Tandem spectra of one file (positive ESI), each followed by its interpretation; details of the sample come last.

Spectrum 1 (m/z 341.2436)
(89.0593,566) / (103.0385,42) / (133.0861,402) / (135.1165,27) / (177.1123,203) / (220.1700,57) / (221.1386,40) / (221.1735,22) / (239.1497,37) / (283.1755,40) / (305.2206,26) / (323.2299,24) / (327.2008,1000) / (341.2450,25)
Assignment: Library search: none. Formula: undetermined. Fragments with one fitting formula: 89.0593 C4H9O2+. Commonly read as 89.0593 (polyethylene glycol unit), though other structures fit. It comes off at 139 s.

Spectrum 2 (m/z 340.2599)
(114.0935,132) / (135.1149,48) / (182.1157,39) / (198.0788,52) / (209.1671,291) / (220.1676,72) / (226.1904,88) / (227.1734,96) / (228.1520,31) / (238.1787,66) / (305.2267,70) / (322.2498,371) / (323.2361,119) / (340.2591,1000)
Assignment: Main product ions: 322.2498 C18H32N3O2+, 238.1787 C14H24NO2+, 226.1904 C12H24N3O+. Best ion formula, uncertain: C18H34N3O3+. It comes off at 147 s.

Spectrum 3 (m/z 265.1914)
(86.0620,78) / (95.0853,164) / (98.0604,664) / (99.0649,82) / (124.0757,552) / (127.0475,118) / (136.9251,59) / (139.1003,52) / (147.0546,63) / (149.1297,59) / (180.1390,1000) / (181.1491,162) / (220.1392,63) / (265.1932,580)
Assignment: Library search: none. Candidate ion formulas, none certain: C15H25N2O2+, score 0.40. Fragments with one fitting formula: 124.0757 C7H10NO+, 98.0604 C5H8NO+, 95.0853 C7H11+. It comes off at 151 s.

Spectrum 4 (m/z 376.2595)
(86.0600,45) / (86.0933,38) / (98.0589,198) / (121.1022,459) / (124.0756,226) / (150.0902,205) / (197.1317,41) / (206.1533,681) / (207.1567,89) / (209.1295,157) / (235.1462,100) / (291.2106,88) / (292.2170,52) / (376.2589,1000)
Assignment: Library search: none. Formula: undetermined. Fragments with one fitting formula: 124.0756 C7H10NO+, 86.0600 C4H8NO+. It comes off at 162 s.

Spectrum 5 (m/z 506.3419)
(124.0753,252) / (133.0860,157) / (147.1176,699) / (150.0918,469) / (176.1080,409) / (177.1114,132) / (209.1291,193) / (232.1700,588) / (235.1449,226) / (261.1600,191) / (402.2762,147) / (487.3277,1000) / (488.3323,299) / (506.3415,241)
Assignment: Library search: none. Formula: undetermined. Fragments with one fitting formula: 150.0918 C9H12NO+. It comes off at 170 s.

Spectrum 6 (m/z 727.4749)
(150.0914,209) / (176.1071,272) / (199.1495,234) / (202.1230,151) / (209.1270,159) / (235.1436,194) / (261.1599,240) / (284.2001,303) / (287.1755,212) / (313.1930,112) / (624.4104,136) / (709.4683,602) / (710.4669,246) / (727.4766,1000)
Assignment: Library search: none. Formula: undetermined. Fragments with one fitting formula: 150.0914 C9H12NO+. It comes off at 177 s.

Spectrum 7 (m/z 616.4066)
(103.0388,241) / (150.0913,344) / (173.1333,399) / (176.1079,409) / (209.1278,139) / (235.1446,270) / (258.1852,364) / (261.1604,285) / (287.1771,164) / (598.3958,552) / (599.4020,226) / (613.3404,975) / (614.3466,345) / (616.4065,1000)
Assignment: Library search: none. Formula: undetermined. Losses from the precursor: H2O to 598.3958. Fragments with one fitting formula: 150.0913 C9H12NO+, 103.0388 C4H7O3+. It comes off at 180 s.

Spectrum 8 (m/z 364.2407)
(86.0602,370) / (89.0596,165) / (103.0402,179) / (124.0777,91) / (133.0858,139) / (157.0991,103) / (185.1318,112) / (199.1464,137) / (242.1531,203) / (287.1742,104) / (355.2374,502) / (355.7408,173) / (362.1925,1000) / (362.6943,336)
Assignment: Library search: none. Formula: undetermined. Fragments with one fitting formula: 89.0596 C4H9O2+, 86.0602 C4H8NO+. Commonly read as 89.0596 (polyethylene glycol unit), though other structures fit. It comes off at 186 s.

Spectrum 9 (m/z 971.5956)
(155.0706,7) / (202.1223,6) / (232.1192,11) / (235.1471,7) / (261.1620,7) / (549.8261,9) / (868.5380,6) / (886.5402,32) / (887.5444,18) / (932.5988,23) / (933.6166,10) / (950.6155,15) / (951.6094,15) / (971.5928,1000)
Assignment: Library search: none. Formula: undetermined. Fragments with one fitting formula: 155.0706 C8H11O3+. It comes off at 187 s.

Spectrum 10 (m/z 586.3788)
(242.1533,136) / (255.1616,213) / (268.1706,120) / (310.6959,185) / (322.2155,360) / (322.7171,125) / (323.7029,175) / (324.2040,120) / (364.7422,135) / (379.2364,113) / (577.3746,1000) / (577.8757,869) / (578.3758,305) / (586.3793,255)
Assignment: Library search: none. Formula: undetermined. It comes off at 192 s.

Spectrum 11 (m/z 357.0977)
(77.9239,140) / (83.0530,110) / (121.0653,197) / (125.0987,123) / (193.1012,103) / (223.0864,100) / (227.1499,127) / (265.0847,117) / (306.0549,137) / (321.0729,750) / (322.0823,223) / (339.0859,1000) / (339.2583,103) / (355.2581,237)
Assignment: Assigned ions: 339.0859 C19H15O6+, 265.0847 C17H13O3+, 121.0653 C8H9O+. Ion formula C19H17O7+; adduct and structure open. It comes off at 238 s.

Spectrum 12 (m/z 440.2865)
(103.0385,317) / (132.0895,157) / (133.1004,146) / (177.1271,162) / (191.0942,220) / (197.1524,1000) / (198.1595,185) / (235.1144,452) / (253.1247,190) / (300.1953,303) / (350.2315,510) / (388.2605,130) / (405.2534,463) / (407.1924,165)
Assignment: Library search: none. Formula: undetermined. Fragments with one fitting formula: 103.0385 C4H7O3+. It comes off at 269 s.

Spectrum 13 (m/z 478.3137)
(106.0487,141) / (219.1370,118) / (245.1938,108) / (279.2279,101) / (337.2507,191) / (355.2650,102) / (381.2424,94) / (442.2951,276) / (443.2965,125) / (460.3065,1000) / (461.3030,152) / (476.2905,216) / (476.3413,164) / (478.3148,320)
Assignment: Best ion formula, uncertain: C27H44NO6+. This scan alone may not settle the call. Confidence 0.72. It comes off at 274 s.

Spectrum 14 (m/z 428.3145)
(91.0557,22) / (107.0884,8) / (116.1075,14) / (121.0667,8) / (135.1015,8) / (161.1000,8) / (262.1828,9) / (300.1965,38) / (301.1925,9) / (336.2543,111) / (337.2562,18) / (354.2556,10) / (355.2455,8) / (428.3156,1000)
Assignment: Best ion formula, uncertain: C27H42NO3+. This scan alone may not settle the call. Confidence 0.89. It comes off at 286 s.

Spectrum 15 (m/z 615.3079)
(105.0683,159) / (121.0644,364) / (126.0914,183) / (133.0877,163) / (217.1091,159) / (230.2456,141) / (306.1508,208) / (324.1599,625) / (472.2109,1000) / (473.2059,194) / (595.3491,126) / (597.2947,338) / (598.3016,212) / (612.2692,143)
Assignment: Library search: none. Formula: undetermined. Losses from the precursor: H2O to 597.2947. Fragments with one fitting formula: 126.0914 C7H12NO+. It comes off at 290 s.

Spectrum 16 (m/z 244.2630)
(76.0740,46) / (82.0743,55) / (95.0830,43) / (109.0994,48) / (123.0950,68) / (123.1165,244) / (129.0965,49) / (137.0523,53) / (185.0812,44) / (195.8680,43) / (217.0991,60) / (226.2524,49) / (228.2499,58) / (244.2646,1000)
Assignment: Assigned ions: 226.2524 C15H32N+, 123.1165 C9H15+. Best ion formula, uncertain: C15H34NO+. It comes off at 298 s.

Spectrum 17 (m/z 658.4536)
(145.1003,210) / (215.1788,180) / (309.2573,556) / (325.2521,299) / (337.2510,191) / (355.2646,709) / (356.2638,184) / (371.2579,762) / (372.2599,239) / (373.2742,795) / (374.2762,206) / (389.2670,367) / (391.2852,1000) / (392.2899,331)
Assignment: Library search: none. Formula: undetermined. Fragments with one fitting formula: 145.1003 C11H13+. It comes off at 304 s.

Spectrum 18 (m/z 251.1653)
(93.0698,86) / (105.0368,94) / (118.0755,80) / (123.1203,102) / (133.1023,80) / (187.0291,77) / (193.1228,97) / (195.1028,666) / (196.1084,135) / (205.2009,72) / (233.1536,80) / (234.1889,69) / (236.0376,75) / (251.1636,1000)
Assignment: Best ion formula, uncertain: C15H23O3+. This scan alone may not settle the call. It comes off at 314 s.

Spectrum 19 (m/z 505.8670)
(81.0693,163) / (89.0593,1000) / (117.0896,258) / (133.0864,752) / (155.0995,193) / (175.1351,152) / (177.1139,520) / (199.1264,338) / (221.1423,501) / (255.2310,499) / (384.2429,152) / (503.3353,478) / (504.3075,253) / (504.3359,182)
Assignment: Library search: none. Formula: undetermined. Fragments with one fitting formula: 89.0593 C4H9O2+, 81.0693 C6H9+. Commonly read as 89.0593 (polyethylene glycol unit), though other structures fit. It comes off at 404 s.

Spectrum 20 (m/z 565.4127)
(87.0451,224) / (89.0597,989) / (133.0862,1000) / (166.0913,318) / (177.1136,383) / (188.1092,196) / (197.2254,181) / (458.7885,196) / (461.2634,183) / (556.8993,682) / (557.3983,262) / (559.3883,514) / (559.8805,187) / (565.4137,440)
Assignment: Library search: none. Formula: undetermined. Fragments with one fitting formula: 89.0597 C4H9O2+. Commonly read as 89.0597 (polyethylene glycol unit), though other structures fit. It comes off at 420 s.

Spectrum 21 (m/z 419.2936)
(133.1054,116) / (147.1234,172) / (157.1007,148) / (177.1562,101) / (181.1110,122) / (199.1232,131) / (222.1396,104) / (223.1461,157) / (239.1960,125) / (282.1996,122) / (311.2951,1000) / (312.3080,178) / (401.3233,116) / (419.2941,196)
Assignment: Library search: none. Formula: undetermined. Fragments with one fitting formula: 157.1007 C12H13+, 147.1234 C5H15N4O+. It comes off at 498 s.

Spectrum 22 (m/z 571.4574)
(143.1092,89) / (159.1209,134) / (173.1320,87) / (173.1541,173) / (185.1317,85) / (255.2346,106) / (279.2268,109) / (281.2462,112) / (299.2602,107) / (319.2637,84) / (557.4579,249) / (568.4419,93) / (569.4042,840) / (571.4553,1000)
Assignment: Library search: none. Formula: undetermined. Fragments with one fitting formula: 173.1541 C10H21O2+, 173.1320 C13H17+. It comes off at 517 s.

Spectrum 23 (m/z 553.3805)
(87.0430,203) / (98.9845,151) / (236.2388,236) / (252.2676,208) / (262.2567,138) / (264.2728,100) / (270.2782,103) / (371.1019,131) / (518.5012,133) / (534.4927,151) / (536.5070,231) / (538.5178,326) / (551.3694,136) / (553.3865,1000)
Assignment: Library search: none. Formula: undetermined. Fragments with one fitting formula: 87.0430 C4H7O2+. It comes off at 555 s.

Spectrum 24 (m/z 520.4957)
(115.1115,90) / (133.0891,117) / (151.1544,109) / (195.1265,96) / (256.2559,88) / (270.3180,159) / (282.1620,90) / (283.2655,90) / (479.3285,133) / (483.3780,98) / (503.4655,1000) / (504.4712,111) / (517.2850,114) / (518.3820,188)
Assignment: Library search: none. Formula: undetermined. It comes off at 579 s.

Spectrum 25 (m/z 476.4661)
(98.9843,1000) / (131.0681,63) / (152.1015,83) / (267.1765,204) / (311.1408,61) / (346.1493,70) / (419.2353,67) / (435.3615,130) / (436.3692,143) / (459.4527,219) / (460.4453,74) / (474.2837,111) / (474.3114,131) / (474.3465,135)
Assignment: Best ion formula, uncertain: C28H62NO4+. This scan alone may not settle the call. Much of the strong signal is not assigned to this ion. It comes off at 583 s.

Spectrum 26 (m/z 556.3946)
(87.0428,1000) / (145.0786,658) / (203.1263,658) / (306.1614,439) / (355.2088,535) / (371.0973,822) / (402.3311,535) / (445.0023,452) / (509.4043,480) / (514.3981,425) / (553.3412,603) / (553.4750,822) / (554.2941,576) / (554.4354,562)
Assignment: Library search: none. Formula: undetermined. It comes off at 610 s.

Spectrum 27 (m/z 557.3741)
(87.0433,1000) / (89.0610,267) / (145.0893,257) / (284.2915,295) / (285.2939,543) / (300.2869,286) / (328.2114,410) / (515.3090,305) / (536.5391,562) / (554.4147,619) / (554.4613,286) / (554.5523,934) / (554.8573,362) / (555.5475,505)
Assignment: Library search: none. Formula: undetermined. Fragments with one fitting formula: 87.0433 C4H7O2+. It comes off at 623 s.

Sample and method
Source: Homo sapiens
Mass spectrometer: maXis impact HD
Preparation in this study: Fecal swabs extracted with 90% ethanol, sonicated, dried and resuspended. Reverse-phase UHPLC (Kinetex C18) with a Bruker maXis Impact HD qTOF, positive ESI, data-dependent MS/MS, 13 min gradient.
Extract: 90% ethanol-water
Method: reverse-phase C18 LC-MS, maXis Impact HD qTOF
Material: stool (fecal swab)
Dataset: American Gut Phase 1 - Metabolomics
Keywords: human, stool, fecal, metabolome
